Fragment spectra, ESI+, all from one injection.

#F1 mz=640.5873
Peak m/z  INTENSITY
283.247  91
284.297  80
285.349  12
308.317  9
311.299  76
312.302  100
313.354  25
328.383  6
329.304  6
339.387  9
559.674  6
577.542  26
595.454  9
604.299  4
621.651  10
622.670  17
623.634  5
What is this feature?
Tentative composition C39H78NO5+. Retention time: 60.1 min.

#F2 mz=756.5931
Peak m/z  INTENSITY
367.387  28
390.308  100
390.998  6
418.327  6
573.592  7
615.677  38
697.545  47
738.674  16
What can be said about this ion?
Composition C43H83NO7P+; not identified further. A better scan would help confirm this. Retention time: 60.1 min.

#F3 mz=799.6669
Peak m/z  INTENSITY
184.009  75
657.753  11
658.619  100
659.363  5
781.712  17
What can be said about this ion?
Composition C46H92N2O6P+; not identified further. A better scan would help confirm this. Retention time: 60.1 min.

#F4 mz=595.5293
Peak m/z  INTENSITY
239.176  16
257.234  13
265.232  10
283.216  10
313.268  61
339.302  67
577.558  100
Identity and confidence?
Tentative composition C37H71O5+. Much of the strong signal is not assigned to this ion. Retention time: 60.1 min.

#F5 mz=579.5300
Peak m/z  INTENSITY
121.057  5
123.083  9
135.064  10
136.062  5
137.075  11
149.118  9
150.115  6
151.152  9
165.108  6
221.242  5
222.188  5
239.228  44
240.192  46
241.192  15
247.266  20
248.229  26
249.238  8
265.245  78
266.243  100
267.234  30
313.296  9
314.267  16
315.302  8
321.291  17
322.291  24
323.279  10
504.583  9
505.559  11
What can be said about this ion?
Small ions: 149.118 C7H17O3+, 136.062 C5H6N5+. Retention time: 60.2 min.

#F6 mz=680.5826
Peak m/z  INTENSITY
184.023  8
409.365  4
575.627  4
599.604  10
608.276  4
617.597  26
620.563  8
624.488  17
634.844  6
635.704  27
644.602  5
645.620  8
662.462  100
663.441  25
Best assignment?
Tentative composition C41H78NO6+. A better scan would help confirm this. Much of the strong signal is not assigned to this ion. Retention time: 60.2 min.

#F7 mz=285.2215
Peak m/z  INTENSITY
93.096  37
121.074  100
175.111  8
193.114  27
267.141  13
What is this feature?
Composition C20H29O+; not identified further. A better scan would help confirm this. Much of the strong signal is not assigned to this ion. Retention time: 60.2 min.

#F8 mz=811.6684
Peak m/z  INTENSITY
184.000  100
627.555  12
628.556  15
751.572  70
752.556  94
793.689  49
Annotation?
Tentative composition C45H93N2NaO6P+. A better scan would help confirm this. Much of the strong signal is not assigned to this ion. Retention time: 60.3 min.

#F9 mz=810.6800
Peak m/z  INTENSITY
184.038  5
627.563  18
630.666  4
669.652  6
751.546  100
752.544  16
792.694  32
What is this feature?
Tentative composition C48H92NO8+. A better scan would help confirm this. Much of the strong signal is not assigned to this ion. Retention time: 60.3 min.

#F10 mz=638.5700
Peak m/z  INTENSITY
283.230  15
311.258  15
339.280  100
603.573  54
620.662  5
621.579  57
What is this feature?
Composition C39H76NO5+; not identified further. A better scan would help confirm this. Retention time: 60.4 min.

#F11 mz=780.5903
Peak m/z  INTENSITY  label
361.310  19  C24H41O2+
389.352  41
392.341  100
420.361  98  C23H51NO3P+
639.668  8
762.661  28
Annotation?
Composition C45H83NO7P+; not identified further. A better scan would help confirm this. (p = 0.93). Retention time: 60.4 min.

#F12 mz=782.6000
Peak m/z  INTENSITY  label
95.086  4  C7H11+
146.982  12
184.074  100  C5H15NO4P+
358.311  6  C24H40NO+
361.274  9  C23H37O3+
362.278  16
363.281  10
389.306  18  C25H41O3+
390.309  31
391.313  22
393.299  6  C24H41O4+
421.328  6
577.520  4  C37H69O4+
599.500  13
641.587  89  C43H77O3+
723.477  6
Annotation?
Tentative composition C45H85NO7P+. (p = 0.78). Retention time: 60.4 min.

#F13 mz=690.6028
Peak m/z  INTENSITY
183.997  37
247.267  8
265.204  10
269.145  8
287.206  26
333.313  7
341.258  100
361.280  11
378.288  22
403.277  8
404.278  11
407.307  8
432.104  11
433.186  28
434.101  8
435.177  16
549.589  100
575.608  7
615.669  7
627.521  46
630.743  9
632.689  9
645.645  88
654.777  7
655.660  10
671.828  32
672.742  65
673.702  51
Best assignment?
Tentative composition C43H80NO5+. Retention time: 60.5 min.

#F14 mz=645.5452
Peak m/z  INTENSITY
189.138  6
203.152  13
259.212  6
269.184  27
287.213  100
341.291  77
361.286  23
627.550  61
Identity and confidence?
Composition C41H73O5+; not identified further. A better scan would help confirm this. Much of the strong signal is not assigned to this ion. Retention time: 60.5 min.

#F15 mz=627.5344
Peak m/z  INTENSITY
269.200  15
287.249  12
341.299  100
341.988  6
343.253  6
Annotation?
Tentative composition C41H71O4+. A better scan would help confirm this. Much of the strong signal is not assigned to this ion. Retention time: 60.6 min.

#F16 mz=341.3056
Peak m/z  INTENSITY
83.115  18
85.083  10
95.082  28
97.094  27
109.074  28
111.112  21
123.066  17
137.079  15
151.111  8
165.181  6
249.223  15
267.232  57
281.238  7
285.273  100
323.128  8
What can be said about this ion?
Tentative composition C21H41O3+. A better scan would help confirm this. Much of the strong signal is not assigned to this ion. Retention time: 60.7 min.

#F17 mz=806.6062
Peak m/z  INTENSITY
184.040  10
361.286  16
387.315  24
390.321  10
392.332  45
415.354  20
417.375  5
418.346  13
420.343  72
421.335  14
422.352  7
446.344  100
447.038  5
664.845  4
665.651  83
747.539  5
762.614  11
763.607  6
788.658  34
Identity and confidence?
Tentative composition C47H85NO7P+. A better scan would help confirm this. Retention time: 60.7 min.

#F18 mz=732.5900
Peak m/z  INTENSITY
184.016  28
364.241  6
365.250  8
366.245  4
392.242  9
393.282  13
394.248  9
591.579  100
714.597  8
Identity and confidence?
Tentative composition C41H83NO7P+. Retention time: 60.7 min.

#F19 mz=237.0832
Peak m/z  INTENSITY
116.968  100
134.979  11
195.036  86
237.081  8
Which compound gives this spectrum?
Probably not a sample metabolite as such: calcium adduct ion, CaC8H21O3S+. (p = 0.93). Retention time: 60.7 min.

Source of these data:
Organism or sample type: Mus musculus
MS platform: LTQ Orbitrap Velos
This injection: method: lipidomics LC-MS/MS positive mode, LTQ Orbitrap Velos; time: 2 days; material: lung
Data set: Mouse lung lipidome response to a wild type infectious clone of H7N9 Influenza virus and mutants
MassIVE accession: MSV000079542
